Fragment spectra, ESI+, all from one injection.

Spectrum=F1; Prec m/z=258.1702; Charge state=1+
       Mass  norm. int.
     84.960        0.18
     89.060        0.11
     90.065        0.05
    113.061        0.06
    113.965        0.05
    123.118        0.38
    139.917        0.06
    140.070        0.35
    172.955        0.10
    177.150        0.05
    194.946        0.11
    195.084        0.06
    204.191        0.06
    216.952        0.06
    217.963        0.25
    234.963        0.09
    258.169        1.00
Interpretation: The ion is C13H24NO4+. This scan alone may not settle the call. tR 0.9 min.

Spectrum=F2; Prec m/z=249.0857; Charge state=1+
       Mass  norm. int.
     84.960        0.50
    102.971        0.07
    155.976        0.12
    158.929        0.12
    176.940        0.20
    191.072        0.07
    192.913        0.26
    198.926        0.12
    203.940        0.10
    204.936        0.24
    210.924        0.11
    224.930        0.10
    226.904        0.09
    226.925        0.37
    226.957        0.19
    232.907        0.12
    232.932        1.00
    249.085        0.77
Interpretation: Reads as inorganic or metal-containing ion. Confidence 0.80. tR 0.8 min.

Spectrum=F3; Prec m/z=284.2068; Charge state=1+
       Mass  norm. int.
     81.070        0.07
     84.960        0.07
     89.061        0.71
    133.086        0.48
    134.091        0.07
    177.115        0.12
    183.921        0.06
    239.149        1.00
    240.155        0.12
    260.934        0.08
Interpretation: Tentatively 3,6,9,12,15-Pentaoxaheptadecan-1-ol, CCOCCOCCOCCOCCOCCO (C12H26O6, [M+NH4]+). Class: Organooxygen compounds. Confidence 0.54. tR 0.9 min.
Peaks: 81.070 C6H9+; 89.061 C4H9O2+; 133.086 C6H13O3+; 239.149 C10H23O6+
Possible structures for C12H26O6 [M+NH4]+ (probability): 3,6,9,12,15-Pentaoxaheptadecan-1-ol, CCOCCOCCOCCOCCOCCO, p=0.54; not listed, p=0.46

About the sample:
Source: Zea mays
MS platform: Q-Exactive
Study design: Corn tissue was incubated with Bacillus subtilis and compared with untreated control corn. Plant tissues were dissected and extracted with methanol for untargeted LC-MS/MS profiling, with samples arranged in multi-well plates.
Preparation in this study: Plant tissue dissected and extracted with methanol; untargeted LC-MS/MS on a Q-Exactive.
Sample: material: corn plant tissue; treatment: untreated control; extract: methanol
Title: Corn-Bacillus Interaction V
MassIVE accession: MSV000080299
